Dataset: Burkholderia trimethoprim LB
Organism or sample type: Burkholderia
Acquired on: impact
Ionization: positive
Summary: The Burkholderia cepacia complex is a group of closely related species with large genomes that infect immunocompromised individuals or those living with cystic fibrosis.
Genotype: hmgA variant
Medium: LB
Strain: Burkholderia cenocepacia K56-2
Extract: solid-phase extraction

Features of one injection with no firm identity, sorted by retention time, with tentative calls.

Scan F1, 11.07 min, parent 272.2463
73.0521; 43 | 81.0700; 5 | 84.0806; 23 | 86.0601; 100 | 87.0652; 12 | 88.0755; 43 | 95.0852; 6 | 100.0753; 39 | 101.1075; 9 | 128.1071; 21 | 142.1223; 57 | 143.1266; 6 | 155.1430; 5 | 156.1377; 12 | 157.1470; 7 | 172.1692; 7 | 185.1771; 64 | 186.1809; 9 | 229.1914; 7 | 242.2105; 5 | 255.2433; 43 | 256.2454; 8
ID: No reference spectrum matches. No confident formula. Low-mass fragments fit 101.1075 C5H13N2+.

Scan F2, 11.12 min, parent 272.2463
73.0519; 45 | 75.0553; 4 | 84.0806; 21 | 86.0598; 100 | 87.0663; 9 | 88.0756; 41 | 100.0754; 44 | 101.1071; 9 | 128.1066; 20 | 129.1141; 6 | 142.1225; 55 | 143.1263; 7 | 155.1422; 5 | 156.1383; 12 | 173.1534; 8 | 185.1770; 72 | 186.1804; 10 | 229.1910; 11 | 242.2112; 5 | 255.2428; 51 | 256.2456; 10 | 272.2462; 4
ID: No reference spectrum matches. No confident formula.

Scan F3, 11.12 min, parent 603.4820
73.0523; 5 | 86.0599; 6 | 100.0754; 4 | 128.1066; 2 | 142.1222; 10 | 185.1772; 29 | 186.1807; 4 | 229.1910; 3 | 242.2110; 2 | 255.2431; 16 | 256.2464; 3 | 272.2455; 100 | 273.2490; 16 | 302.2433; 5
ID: Best ion formula, uncertain: C30H63N6O6+.
Structure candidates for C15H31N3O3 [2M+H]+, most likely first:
- CCCCCCCCCC(=O)NCC(C(C)C)[N+]([O-])=NO (in silico), p=0.21
- something else, p=0.79
Peaks:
- 86.0599 C4H8NO+
- 142.1222 C8H16NO+
- 255.2431 C15H31N2O+
- 302.2433 C15H32N3O3+

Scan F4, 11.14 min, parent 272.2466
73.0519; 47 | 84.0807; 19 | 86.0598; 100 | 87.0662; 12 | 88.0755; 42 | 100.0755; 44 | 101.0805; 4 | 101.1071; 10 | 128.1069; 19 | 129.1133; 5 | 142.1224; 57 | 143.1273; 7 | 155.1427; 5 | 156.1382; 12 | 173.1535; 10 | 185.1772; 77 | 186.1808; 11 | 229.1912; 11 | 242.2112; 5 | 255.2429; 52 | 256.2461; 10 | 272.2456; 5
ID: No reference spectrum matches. No confident formula.

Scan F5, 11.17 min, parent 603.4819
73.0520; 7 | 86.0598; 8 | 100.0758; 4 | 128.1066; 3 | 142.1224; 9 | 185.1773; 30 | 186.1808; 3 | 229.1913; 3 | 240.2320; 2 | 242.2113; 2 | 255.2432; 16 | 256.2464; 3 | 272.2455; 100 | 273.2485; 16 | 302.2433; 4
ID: Best ion formula, uncertain: C30H63N6O6+.
Structure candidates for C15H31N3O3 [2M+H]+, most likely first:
- CCCCCCCCCC(=O)NCC(C(C)C)[N+]([O-])=NO (in silico), p=0.21
- something else, p=0.79
Peaks:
- 86.0598 C4H8NO+
- 142.1224 C8H16NO+
- 255.2432 C15H31N2O+
- 302.2433 C15H32N3O3+

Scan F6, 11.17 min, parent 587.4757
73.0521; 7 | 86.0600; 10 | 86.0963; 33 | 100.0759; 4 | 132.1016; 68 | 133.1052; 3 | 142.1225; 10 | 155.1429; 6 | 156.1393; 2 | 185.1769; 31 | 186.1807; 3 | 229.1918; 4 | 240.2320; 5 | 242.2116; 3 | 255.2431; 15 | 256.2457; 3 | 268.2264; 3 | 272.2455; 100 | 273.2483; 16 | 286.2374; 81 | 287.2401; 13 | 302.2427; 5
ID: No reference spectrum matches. No confident formula. Low-mass fragments fit 155.1429 C10H19O+, 142.1225 C8H16NO+, 132.1016 C6H14NO2+, 86.0963 C5H12N+, 86.0600 C4H8NO+.

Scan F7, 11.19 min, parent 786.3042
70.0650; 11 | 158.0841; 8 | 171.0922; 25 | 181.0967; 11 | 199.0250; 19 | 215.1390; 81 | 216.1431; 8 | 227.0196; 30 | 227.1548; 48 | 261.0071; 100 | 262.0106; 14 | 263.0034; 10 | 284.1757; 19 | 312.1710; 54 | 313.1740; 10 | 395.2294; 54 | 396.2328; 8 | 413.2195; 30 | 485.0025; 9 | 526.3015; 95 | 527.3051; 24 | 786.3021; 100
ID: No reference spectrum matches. No confident formula. Low-mass fragments fit 171.0922 C11H11N2+, 70.0650 C4H8N+.

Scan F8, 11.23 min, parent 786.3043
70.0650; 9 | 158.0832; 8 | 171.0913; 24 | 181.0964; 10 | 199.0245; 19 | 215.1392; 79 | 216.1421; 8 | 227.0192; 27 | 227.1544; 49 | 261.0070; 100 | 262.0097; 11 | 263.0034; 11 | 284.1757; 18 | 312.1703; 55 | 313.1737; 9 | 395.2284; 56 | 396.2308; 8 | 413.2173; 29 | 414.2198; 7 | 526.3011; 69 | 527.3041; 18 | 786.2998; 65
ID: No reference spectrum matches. No confident formula. Low-mass fragments fit 171.0913 C11H11N2+, 70.0650 C4H8N+.

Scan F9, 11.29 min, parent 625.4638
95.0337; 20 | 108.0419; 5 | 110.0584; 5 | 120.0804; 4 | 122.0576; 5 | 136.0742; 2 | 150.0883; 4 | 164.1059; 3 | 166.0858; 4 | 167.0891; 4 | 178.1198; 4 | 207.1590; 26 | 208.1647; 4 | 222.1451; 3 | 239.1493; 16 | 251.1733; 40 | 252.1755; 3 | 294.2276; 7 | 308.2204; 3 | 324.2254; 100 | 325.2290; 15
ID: Best ion formula, uncertain: C30H62N6NaO6+.
Peaks:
- 108.0419 C4H7NNaO+
- 122.0576 C5H9NNaO+
- 150.0883 C7H13NNaO+
- 207.1590 C10H23O4+
- 251.1733 C12H24N2NaO2+
- 324.2254 C15H31N3NaO3+

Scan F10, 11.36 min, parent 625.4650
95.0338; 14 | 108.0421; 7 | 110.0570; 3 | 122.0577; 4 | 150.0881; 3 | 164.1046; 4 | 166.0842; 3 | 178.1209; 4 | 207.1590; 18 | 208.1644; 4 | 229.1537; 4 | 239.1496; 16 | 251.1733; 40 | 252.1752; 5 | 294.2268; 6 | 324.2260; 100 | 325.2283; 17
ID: Best ion formula, uncertain: C30H62N6NaO6+.
Peaks:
- 95.0338 C2H7O4+
- 108.0421 C4H7NNaO+
- 122.0577 C5H9NNaO+
- 207.1590 C10H23O4+
- 251.1733 C12H24N2NaO2+
- 324.2260 C15H31N3NaO3+

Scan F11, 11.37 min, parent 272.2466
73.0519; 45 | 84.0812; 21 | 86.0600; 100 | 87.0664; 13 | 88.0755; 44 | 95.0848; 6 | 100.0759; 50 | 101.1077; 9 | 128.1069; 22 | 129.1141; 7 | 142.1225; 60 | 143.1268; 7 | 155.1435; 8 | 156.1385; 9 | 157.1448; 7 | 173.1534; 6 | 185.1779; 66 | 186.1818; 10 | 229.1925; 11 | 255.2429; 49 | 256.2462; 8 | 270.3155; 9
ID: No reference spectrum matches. No confident formula. Low-mass fragments fit 101.1077 C5H13N2+.

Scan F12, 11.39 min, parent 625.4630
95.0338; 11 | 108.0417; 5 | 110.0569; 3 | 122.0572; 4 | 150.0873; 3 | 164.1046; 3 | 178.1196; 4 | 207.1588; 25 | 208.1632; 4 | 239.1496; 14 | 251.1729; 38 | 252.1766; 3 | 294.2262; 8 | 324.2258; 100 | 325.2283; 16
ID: Best ion formula, uncertain: C30H62N6NaO6+.
Peaks:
- 95.0338 C2H7O4+
- 108.0417 C4H7NNaO+
- 207.1588 C10H23O4+
- 251.1729 C12H24N2NaO2+
- 324.2258 C15H31N3NaO3+

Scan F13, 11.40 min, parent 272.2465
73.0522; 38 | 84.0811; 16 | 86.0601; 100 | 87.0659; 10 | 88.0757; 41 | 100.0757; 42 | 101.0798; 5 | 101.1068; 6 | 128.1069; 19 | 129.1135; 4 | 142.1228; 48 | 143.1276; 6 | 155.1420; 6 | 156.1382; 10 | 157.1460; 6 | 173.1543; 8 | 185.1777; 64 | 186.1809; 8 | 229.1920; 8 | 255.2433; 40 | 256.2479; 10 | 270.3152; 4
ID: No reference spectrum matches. No confident formula.

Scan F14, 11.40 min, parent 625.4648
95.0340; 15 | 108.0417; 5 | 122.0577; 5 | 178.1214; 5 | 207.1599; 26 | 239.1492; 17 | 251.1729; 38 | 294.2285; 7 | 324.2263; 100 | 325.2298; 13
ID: Best ion formula, uncertain: C30H62N6NaO6+.
Peaks:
- 95.0340 C2H7O4+
- 108.0417 C4H7NNaO+
- 122.0577 C5H9NNaO+
- 207.1599 C11H19N4+
- 251.1729 C12H24N2NaO2+
- 294.2285 C15H28N5O+

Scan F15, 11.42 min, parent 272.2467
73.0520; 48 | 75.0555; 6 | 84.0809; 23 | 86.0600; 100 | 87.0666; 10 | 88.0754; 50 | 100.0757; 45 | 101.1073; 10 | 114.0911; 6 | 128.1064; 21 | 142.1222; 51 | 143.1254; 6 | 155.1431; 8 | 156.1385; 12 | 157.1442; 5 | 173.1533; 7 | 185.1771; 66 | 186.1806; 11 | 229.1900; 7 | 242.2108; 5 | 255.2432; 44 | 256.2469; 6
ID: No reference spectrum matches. No confident formula. Low-mass fragments fit 75.0555 C2H7N2O+.

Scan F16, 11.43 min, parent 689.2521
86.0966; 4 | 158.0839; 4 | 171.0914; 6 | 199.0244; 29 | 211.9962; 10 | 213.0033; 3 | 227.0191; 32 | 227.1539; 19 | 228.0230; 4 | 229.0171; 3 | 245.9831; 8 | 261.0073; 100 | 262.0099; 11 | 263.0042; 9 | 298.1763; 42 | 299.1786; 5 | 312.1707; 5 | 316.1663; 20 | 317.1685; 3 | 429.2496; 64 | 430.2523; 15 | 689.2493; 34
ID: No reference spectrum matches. Tentative formulas, best first: C28H41N4O16+ (score 0.11, explains 96%). Low-mass fragments fit 171.0914 C11H11N2+.

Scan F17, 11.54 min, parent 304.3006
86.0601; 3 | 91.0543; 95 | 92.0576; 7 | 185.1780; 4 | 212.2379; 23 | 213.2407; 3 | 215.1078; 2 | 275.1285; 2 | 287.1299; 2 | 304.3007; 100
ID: Likely Benzododecinium, CCCCCCCCCCCC[N+](C)(C)Cc1ccccc1 or a close isomer (C21H38N, [M]+). Likely class: Benzene and substituted derivatives. This scan alone may not settle the call.
Structure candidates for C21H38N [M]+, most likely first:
- Benzododecinium, CCCCCCCCCCCC[N+](C)(C)Cc1ccccc1, p=0.90
- something else, p=0.10
Peaks:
- 91.0543 C7H7+
- 212.2379 C14H30N+ (loss of C7H8)
- 304.3007 precursor

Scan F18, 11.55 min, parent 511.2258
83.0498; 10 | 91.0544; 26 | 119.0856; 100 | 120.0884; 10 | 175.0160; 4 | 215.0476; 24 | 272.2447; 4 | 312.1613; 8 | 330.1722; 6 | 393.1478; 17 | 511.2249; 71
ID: Best ion formula, uncertain: C29H36O6P+. This scan alone may not settle the call.
Peaks:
- 83.0498 C5H7O+
- 91.0544 C7H7+
- 119.0856 C9H11+
- 175.0160 C6H8O4P+
- 393.1478 C27H21O3+
- 511.2249 precursor

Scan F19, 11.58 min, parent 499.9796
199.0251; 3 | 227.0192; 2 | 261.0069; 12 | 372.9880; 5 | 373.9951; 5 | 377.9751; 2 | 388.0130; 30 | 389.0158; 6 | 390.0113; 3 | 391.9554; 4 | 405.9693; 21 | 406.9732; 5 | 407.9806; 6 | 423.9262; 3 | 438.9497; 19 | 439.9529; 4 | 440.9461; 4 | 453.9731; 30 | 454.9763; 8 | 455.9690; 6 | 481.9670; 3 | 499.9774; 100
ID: Reads as inorganic or metal-containing ion.

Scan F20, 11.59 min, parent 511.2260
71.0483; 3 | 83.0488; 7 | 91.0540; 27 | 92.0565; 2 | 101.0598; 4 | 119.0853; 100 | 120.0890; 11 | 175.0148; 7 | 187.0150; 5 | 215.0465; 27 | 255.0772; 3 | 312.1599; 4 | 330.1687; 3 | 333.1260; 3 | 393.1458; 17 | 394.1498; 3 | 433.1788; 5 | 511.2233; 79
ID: Best ion formula, uncertain: C29H36O6P+.
Structure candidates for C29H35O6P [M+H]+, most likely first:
- CC(C)(c1ccccc1)c1ccc(OP2(=O)OCC(CO)(CO)CO2)c(C(C)(C)c2ccccc2)c1 (in silico), p=0.10
- something else, p=0.90
Peaks:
- 83.0488 C5H7O+
- 91.0540 C7H7+
- 119.0853 C9H11+
- 175.0148 C6H8O4P+
- 187.0150 C7H8O4P+
- 215.0465 C9H12O4P+
- 393.1458 C20H26O6P+
- 511.2233 precursor

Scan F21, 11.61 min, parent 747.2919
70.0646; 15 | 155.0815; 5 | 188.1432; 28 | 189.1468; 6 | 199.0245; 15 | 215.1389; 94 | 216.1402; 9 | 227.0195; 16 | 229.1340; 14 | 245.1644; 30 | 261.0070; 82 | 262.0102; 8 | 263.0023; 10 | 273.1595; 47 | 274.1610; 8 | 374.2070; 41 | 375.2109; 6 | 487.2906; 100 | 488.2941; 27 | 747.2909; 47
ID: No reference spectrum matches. No confident formula. Low-mass fragments fit 155.0815 C7H11N2O2+, 70.0646 C4H8N+.

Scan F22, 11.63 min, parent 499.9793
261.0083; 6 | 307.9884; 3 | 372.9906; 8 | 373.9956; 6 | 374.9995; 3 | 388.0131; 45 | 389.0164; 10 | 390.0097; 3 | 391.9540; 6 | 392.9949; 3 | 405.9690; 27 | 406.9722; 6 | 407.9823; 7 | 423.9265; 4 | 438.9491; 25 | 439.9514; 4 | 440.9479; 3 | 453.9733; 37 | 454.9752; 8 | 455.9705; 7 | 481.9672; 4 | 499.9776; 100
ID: Reads as inorganic or metal-containing ion.
